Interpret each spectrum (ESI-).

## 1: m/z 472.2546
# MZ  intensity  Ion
116.072  1.000  C5H10NO2-
472.255  0.827  C23H38NO9- precursor
59.014  0.079  C2H3O2-
71.014  0.042  C3H3O2-
101.024  0.030
89.024  0.023
Interpretation: Ion C23H38NO9-, likely [M-H]- of C23H39NO9; structure open. CE 27.5.

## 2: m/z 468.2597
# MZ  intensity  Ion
468.260  1.000  C24H38NO8- precursor
88.040  0.715  C3H6NO2-
132.030  0.307  C4H6NO4-
71.014  0.194  C3H3O2-
96.960  0.158
115.004  0.158  C4H3O4-
87.045  0.075  C4H7O2-
353.233  0.059
59.014  0.055  C2H3O2-
424.269  0.029
137.097  0.025
61.988  0.023
85.030  0.019
79.957  0.017
101.024  0.015
Interpretation: Tentative composition C24H38NO8-. CE 27.5.

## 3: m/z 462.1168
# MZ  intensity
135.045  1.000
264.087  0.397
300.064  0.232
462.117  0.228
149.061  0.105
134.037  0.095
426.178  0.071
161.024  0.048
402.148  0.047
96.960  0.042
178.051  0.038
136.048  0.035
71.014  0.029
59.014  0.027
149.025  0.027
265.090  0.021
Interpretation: Mass differences fit C6H10O5 to 300.064. Formula candidates: C21H24N3O5S2- (score 0.66, explains 81%). The first would be C21H25N3O5S2 as [M-H]-. Under C21H24N3O5S2-: fragments: 264.087 C13H14NO5-, 161.024 C9H5O3-, 149.061 C9H9O2-, 135.045 C8H7O2-, 96.960 HO4S-. CE 27.5.

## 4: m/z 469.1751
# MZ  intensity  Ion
469.174  1.000  C19H33O11S- precursor
96.960  0.553  HO4S-
241.002  0.140  C6H9O8S-
79.957  0.071
98.956  0.057
425.149  0.047  C17H29O10S- loss of C2H4O
138.971  0.045  C2H3O5S-
59.014  0.042  C2H3O2-
80.965  0.042  HO3S-
101.024  0.037  C4H5O3-
71.014  0.035  C3H3O2-
113.025  0.022
73.029  0.018
87.009  0.016
95.952  0.014
256.998  0.014
150.971  0.013
Interpretation: Ion C19H33O11S-, likely [M-H]- of C19H34O11S; structure open. CE 27.5.
Possible structures for C19H34O11S [M-H]- (probability): CC(C=CC1C(C)C(O)C(O)CC1(C)C)OC1OC(CO)C(OS(=O)(=O)O)C(O)C1O, p=0.10; none of these, p=0.90

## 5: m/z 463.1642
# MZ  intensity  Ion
463.163  1.000  C20H31O10S- precursor
96.960  0.723  HO4S-
256.997  0.378  C6H9O9S-
59.014  0.193  C2H3O2-
238.987  0.160  C6H7O8S-
79.957  0.145
80.965  0.141  HO3S-
111.009  0.138  C5H3O3-
241.002  0.104  C6H9O8S-
129.019  0.080  C5H5O4-
138.971  0.066  C2H3O5S-
87.009  0.065  C3H3O3-
71.014  0.055  C3H3O2-
85.029  0.048  C4H5O2-
99.009  0.040  C4H3O3-
101.025  0.031  C4H5O3-
83.014  0.028
113.024  0.024
Interpretation: Ion C20H31O10S-, likely [M-H]- of C20H32O10S; structure open. CE 27.5.

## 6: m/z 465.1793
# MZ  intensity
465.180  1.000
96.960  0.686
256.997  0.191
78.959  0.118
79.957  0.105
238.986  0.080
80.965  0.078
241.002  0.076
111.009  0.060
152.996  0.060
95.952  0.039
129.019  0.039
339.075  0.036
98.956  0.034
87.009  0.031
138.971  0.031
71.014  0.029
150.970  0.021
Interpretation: Small ions: 129.019 C5H5O4-, 111.009 C5H3O3-. CE 27.5.

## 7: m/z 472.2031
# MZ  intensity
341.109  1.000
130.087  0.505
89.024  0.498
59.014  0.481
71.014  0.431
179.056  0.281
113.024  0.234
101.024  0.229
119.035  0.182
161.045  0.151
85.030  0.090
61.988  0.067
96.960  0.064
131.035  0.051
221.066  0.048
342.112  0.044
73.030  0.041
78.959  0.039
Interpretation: Small ions: 131.035 C5H7O4-, 130.087 C6H12NO2-, 113.024 C5H5O3-, 101.024 C4H5O3-, 89.024 C3H5O3-, 85.030 C4H5O2-, 71.014 C3H3O2-, 59.014 C2H3O2-. Commonly read as 113.024 (hexuronic acid or hexose fragment), 89.024 (lactate), though other structures fit. CE 27.5.

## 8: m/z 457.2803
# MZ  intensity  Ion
59.014  1.000  C2H3O2-
339.254  0.436
297.243  0.378  C18H33O3-
279.232  0.041
340.257  0.034
298.246  0.022
217.005  0.020
Interpretation: Ion C24H41O8-, likely [M+HCOO]- of C23H40O6; structure open. CE 27.5.
Possible structures for C23H40O6 [M+HCOO]- (probability): CCCCCCC(CC=CCCCCCCCC(=O)OCC(=O)CO)OC(C)=O (in silico), p=0.12; none of these, p=0.88

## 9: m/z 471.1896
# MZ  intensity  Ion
96.960  1.000  HO4S-
471.191  0.661  C19H35O11S- precursor
59.014  0.358  C2H3O2-
391.197  0.134  C18H31O9- loss of CH4O2S
71.014  0.098  C3H3O2-
101.024  0.083  C4H5O3-
89.024  0.075  C3H5O3-
134.037  0.070
79.957  0.059
411.131  0.057
137.024  0.054  C7H5O3-
113.024  0.051  C5H5O3-
85.030  0.048  C4H5O2-
193.050  0.047  C10H9O4-
241.002  0.039
133.051  0.035
119.035  0.031
138.971  0.030
Interpretation: Tentative composition C19H35O11S-. CE 27.5.

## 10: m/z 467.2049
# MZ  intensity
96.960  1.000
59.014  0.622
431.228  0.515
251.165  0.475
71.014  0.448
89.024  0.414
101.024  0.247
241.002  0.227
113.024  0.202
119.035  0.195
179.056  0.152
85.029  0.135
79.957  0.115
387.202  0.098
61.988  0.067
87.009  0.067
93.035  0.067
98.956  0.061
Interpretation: Small ions: 113.024 C5H5O3-, 101.024 C4H5O3-, 93.035 C6H5O-, 89.024 C3H5O3-, 87.009 C3H3O3-, 85.029 C4H5O2-, 71.014 C3H3O2-, 59.014 C2H3O2-. Commonly read as 113.024 (hexuronic acid or hexose fragment), 89.024 (lactate), though other structures fit. CE 27.5.

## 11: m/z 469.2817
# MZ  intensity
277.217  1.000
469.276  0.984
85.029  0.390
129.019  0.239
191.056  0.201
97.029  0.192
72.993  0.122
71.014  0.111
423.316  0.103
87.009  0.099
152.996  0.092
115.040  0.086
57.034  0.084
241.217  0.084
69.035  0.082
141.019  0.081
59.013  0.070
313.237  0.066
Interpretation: Small ions: 129.019 C5H5O4-, 115.040 C5H7O3-, 97.029 C5H5O2-, 87.009 C3H3O3-, 85.029 C4H5O2-, 72.993 C2HO3-, 71.014 C3H3O2-, 69.035 C4H5O-, 59.013 C2H3O2-, 57.034 C3H5O-. CE 27.5.

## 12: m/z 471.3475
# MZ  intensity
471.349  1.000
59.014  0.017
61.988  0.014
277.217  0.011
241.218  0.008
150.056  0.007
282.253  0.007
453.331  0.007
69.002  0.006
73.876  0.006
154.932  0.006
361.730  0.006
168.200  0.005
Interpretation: Tentative composition C30H47O4-. CE 27.5.

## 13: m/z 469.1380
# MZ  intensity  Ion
96.960  1.000  HO4S-
425.148  0.350  C17H29O10S- loss of CO2
241.002  0.232  C6H9O8S-
59.014  0.217  C2H3O2-
101.024  0.154  C4H5O3-
71.014  0.139  C3H3O2-
79.957  0.123
73.029  0.106  C3H5O2-
98.956  0.105
138.971  0.091  C2H3O5S-
113.025  0.067  C5H5O3-
89.025  0.064  C3H5O3-
80.965  0.058  HO3S-
95.952  0.036
87.009  0.034
83.014  0.031
256.998  0.031
150.971  0.028
Interpretation: Tentative composition C18H29O12S-. CE 27.5.

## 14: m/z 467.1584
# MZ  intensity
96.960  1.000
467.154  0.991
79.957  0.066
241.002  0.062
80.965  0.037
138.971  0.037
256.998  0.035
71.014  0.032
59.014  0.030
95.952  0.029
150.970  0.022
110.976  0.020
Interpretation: Formula candidates: C19H31O11S- (score 0.17, explains 88%). CE 27.5.

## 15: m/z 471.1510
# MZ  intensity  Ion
367.103  1.000
103.040  0.834  C4H7O3-
134.037  0.820  C8H6O2-•
193.050  0.752  C10H9O4-
73.029  0.566  C3H5O2-
175.040  0.464  C10H7O3-
96.960  0.442
160.016  0.383
471.152  0.268  C21H27O12- precursor
149.061  0.205  C9H9O2-
59.014  0.119  C2H3O2-
191.056  0.095  C7H11O6-
335.077  0.083  C16H15O8-
71.014  0.073  C3H3O2-
233.082  0.072  C13H13O4-
87.009  0.071  C3H3O3-
368.107  0.065
132.021  0.061
Interpretation: Ion C21H27O12-, likely [M-H]- of C21H28O12; structure open. CE 27.5.

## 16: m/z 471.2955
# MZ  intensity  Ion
277.217  1.000  C18H29O2-
278.221  0.065
59.014  0.021
Interpretation: Ion C25H43O8-, likely [M-H]- of C25H44O8; structure open. CE 27.5.

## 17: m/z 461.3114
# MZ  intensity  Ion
181.072  1.000  C6H13O6-
101.024  0.195  C4H5O3-
71.014  0.193  C3H3O2-
293.248  0.163
59.014  0.156  C2H3O2-
89.024  0.151  C3H5O3-
279.232  0.095
152.996  0.072
163.061  0.052  C6H11O5-
85.029  0.046  C4H5O2-
78.959  0.043
73.029  0.038
119.035  0.027
113.024  0.025
379.281  0.023
182.075  0.022
Interpretation: Tentative composition C24H45O8-. CE 27.5.

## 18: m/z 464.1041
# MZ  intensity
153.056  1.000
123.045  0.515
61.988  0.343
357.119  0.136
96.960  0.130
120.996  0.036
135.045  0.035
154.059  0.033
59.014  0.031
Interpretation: Small ions: 153.056 C8H9O3-, 123.045 C7H7O2-. CE 27.5.

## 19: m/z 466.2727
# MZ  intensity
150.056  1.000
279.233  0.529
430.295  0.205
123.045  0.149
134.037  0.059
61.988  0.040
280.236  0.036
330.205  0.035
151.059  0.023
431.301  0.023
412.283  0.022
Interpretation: Small ions: 150.056 C8H8NO2-, 123.045 C7H7O2-. CE 27.5.

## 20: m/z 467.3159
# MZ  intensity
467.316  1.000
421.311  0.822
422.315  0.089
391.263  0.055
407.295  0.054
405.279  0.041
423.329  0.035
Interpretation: Composition C30H43O4-; not identified further. CE 27.5.

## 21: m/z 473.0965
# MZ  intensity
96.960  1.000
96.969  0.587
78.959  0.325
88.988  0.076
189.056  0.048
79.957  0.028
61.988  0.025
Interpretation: Reads as inorganic or metal-containing ion. CE 27.5.

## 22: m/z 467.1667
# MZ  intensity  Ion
323.124  1.000
189.067  0.668  C10H9N2O2-
305.114  0.622  C15H17N2O5-
161.072  0.394  C9H9N2O-
57.034  0.330  C3H5O-
203.082  0.298  C11H11N2O2-
175.087  0.262  C10H11N2O-
59.014  0.205  C2H3O2-
96.960  0.204
99.045  0.187  C5H7O2-
229.098  0.156  C13H13N2O2-
365.135  0.146  C17H21N2O7-
160.064  0.133  C9H8N2O-•
101.024  0.118  C4H5O3-
161.046  0.100  C6H9O5-
125.024  0.082  C6H5O3-
203.119  0.076  C12H15N2O-
201.103  0.073  C12H13N2O-
Interpretation: Tentative composition C21H27N2O10-. CE 27.5.

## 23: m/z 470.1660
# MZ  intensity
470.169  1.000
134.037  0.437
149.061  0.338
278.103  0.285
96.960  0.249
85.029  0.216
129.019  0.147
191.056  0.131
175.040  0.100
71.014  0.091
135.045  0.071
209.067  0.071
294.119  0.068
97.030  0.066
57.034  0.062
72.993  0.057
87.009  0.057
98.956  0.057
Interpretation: Small ions: 129.019 C5H5O4-, 97.030 C5H5O2-, 87.009 C3H3O3-, 85.029 C4H5O2-, 72.993 C2HO3-, 71.014 C3H3O2-, 57.034 C3H5O-. CE 27.5.

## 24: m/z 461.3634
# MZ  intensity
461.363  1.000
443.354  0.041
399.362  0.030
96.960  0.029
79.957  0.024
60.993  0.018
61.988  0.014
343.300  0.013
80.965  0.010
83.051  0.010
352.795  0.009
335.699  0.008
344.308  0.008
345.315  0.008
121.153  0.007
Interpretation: Tentative composition C29H49O4-. CE 27.5.

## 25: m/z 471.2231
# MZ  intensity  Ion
471.226  1.000  C23H35O10- precursor
59.014  0.812  C2H3O2-
113.024  0.263  C5H5O3-
96.960  0.168
71.014  0.136  C3H3O2-
85.029  0.129  C4H5O2-
73.029  0.120  C3H5O2-
69.035  0.111  C4H5O-
101.024  0.104  C4H5O3-
429.212  0.101
251.165  0.099  C15H23O3-
411.203  0.041  C21H31O8- loss of C2H4O2
83.014  0.037  C4H3O2-
89.024  0.037  C3H5O3-
193.051  0.023
103.040  0.022
207.175  0.021
267.161  0.019
Interpretation: Ion C23H35O10-, likely [M-H]- of C23H36O10; structure open. CE 27.5.

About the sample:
Source given for the study: Bassia scoparia
Acquired on: Q Exactive
Data set: Reference metabolome of Bassia scoparia, several tissues, redundant spectra removed
